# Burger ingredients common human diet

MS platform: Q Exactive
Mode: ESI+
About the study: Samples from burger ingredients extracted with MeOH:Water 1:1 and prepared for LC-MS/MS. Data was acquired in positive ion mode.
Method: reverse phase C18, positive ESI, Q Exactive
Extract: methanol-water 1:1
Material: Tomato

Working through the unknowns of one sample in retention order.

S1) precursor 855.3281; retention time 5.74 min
53.9097:2 204.0659:29[C11H10NO3+] 255.1144:8 259.1078:27[C14H15N2O3+] 283.1095:6 301.1188:82[C16H17N2O4+] 301.1520:5[C12H21N4O5+] 319.1293:100[C16H19N2O5+] 319.1661:4[C17H23N2O4+] 325.1199:6[C18H17N2O4+] 337.1399:34[C16H21N2O6+] 445.1622:3
Interpretation: Best ion formula, uncertain: C41H51N4O16+. Estimated probability 0.77.

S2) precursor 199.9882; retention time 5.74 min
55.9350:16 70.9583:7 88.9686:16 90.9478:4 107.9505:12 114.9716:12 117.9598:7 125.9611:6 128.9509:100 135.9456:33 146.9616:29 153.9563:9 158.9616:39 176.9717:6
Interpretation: Likely inorganic or metal-containing ion. Estimated probability 0.80.

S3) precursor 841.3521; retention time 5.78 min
138.0917:16[C8H12NO+] 150.0914:12[C9H12NO+] 163.0396:13[C9H7O3+] 166.0866:37[C9H12NO2+] 182.0802:8 204.0658:100[C11H10NO3+] 297.1239:13[C17H17N2O3+] 315.1351:13[C17H19N2O4+] 325.1204:10 337.1187:33[C19H17N2O4+] 355.1285:12[C19H19N2O5+] 357.1423:12 490.1985:10[C27H28N3O6+] 522.2221:19[C25H34N2O10+•]
Interpretation: Likely formula C41H52N4O15 ([M+H]+, ion C41H53N4O15+). This scan alone may not settle the call. Estimated probability 0.76.
Chance of each structure for C41H52N4O15 [M+H]+: 40% COC(=O)C1C(=O)c2c([nH]c(Cc3[nH]c(C=O)c(C)c3CCOC3OC(CO)C(O)C(O)C3O)c2C)C1c1[nH]c(CC2NC(=O)C(C(O)CO)=C2C)c(C)c1CCC(=O)O | 60% not listed

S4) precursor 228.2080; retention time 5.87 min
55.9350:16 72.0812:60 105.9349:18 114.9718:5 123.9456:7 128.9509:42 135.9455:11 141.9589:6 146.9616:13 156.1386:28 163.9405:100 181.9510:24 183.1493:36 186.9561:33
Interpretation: Best ion formula, uncertain: C12H26N3O+. This scan alone may not settle the call. Much of the strong signal is not assigned to this ion.

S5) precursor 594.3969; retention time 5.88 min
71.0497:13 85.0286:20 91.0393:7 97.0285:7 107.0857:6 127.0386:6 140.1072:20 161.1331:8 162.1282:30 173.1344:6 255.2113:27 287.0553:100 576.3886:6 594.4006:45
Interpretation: Ranked ion formulas (unconfirmed): C31H57NNaO8+, score 0.28. Small ions: 162.1282 C11H16N+, 161.1331 C12H17+, 140.1072 C8H14NO+, 107.0857 C8H11+, 97.0285 C5H5O2+, 91.0393 C3H7O3+, 85.0286 C4H5O2+, 71.0497 C4H7O+.

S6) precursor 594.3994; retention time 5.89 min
61.0289:11[C2H5O2+] 71.0495:8[C4H7O+] 85.0285:14[C4H5O2+] 95.0859:7[C7H11+] 97.0286:8[C5H5O2+] 107.0853:9[C8H11+] 140.1071:19[C8H14NO+] 147.1169:12[C11H15+] 161.1326:17[C12H17+] 162.1286:38[C11H16N+] 255.2105:45[C19H27+] 287.0552:100[C15H11O6+] 576.3933:17 594.3995:75[C33H56NO8+ (precursor)]
Interpretation: Likely formula C33H55NO8 ([M+H]+, ion C33H56NO8+). Likely class: Steroids and steroid derivatives. This scan alone may not settle the call. Estimated probability 0.89.

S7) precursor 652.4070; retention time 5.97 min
70.0656:41[C4H8N+] 85.0286:16[C4H5O2+] 91.0393:15[C3H7O3+] 97.0288:16[C5H5O2+] 121.0648:29[C8H9O+] 133.1015:14[C10H13+] 147.1173:21[C11H15+] 159.1173:24[C12H15+] 161.0964:19[C11H13O+] 161.1329:36[C12H17+] 178.1236:14[C11H16NO+] 255.2113:100[C19H27+] 592.3862:36[C33H54NO8+] 652.4056:20[C35H58NO10+ (precursor)]
Interpretation: Likely formula C35H57NO10 ([M+H]+, ion C35H58NO10+). Estimated probability 0.74.

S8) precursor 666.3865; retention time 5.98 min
85.0286:17[C4H5O2+] 91.0392:15[C3H7O3+] 100.0394:42[C4H6NO2+] 114.0552:20[C5H8NO2+] 147.1173:20[C11H15+] 159.1176:14[C12H15+] 161.1328:37[C12H17+] 164.1076:15[C10H14NO+] 179.0708:24[C10H11O3+] 192.1022:26[C11H14NO2+] 193.0862:17[C11H13O3+] 255.2112:100[C19H27+] 273.2219:34[C19H29O+] 606.3636:25[C33H52NO9+]
Interpretation: Best ion formula, uncertain: C35H56NO11+. Estimated probability 0.59.
